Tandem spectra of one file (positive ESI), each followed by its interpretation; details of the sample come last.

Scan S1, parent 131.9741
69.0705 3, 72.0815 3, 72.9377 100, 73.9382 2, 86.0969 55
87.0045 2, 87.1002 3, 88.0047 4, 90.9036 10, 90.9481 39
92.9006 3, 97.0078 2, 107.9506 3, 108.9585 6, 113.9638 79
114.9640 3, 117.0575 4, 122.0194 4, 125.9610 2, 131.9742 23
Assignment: Probably not a sample metabolite as such: iron adduct ion, FeC2H6NO2+. Estimated probability 0.97. Elutes at 1.0 min.

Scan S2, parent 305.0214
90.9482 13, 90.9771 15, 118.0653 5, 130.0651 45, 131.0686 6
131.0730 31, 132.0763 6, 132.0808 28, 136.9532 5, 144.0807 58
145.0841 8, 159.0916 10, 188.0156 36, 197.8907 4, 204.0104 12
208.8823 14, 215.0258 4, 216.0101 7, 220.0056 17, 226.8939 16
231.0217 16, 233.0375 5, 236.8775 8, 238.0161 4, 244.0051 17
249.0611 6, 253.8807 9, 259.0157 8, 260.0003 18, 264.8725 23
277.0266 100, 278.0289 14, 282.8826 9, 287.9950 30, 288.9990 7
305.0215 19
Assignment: Probably not a sample metabolite as such: iron adduct ion, FeC12H13N2O4+. Estimated probability 0.71. Elutes at 1.0 min.

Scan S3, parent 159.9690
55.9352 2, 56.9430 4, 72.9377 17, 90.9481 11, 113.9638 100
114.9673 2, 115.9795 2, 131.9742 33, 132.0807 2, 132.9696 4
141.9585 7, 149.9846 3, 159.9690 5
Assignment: Reads as inorganic or metal-containing ion. Estimated probability 0.80. Elutes at 1.0 min.

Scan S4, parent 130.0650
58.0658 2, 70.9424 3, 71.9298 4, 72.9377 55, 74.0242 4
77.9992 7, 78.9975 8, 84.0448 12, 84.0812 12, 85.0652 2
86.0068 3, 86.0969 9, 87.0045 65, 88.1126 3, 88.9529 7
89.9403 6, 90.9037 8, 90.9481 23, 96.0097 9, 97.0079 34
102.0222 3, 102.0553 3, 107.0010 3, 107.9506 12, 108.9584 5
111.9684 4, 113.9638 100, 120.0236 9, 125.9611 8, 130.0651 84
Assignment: Tentative composition C9H8N+. Possibly formed in the source. Some main peaks are unassigned, so the spectrum may be mixed. Elutes at 1.0 min.

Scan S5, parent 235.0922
56.0502 25 = C3H6N+, 72.9378 5, 83.1029 3, 90.9771 25, 96.9187 3
102.0552 100 = C4H8NO2+ from *CCNCC(=O)O, 103.0586 8, 113.9639 49, 118.0864 4, 131.9743 12
132.0654 28 = C5H10NO3+, 143.0813 4, 160.0603 32 = C6H10NO4+ from *CCN(CC(=O)O)CC(=O)O, 161.0641 5, 171.0762 4 = C7H11N2O3+ loss of CH2O2 + H2O
188.9249 4, 189.0869 21 = C7H13N2O4+ loss of CH2O2, 193.9299 17, 211.9313 5, 211.9402 18
217.0819 14 = C8H13N2O5+ loss of H2O, 235.0916 25 = C8H15N2O6+ (precursor)
Assignment: [M+H]+ of C8H14N2O6, probably Ethylenediaminetriacetic acid, O=C(O)CNCCN(CC(=O)O)CC(=O)O. Likely class: Carboxylic acids and derivatives. Estimated probability 0.71. Elutes at 1.1 min.
Possible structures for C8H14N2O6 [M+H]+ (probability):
Ethylenediaminetriacetic acid, O=C(O)CNCCN(CC(=O)O)CC(=O)O, p=0.71
none of these, p=0.29

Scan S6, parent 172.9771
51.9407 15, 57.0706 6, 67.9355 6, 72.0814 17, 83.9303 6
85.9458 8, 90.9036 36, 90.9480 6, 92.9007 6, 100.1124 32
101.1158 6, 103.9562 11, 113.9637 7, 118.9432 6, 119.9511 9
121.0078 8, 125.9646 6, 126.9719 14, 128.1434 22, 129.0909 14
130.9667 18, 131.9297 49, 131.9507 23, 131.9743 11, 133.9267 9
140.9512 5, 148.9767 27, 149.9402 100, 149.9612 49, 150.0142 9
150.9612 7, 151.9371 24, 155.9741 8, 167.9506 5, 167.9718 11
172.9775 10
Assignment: Reads as inorganic or metal-containing ion. Estimated probability 0.80. Elutes at 1.1 min.

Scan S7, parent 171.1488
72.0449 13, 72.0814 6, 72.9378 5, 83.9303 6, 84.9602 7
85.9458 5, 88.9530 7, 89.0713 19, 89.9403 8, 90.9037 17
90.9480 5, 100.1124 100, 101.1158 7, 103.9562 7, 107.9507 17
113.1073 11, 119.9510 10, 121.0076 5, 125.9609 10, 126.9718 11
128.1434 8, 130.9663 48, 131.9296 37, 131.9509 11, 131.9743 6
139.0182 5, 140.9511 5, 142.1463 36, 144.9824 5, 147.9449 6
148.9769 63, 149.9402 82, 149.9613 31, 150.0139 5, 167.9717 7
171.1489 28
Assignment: Likely formula C9H18N2O ([M+H]+, ion C9H19N2O+). Some main peaks are unassigned, so the spectrum may be mixed. Elutes at 1.1 min.

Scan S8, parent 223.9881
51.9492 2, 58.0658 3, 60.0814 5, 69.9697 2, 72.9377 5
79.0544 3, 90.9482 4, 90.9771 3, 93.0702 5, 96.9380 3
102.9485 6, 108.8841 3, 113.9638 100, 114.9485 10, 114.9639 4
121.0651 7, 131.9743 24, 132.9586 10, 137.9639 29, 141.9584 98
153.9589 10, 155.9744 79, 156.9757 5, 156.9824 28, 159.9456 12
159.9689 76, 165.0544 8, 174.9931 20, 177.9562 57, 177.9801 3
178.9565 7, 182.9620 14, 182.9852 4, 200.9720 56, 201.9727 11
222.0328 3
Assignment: Reads as inorganic or metal-containing ion. Estimated probability 0.80. Elutes at 1.2 min.

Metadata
Species: Homo sapiens
Instrument: Q Exactive
Study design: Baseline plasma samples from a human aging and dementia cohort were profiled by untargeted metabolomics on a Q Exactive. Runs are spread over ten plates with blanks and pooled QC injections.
This injection: material: blood plasma
Study: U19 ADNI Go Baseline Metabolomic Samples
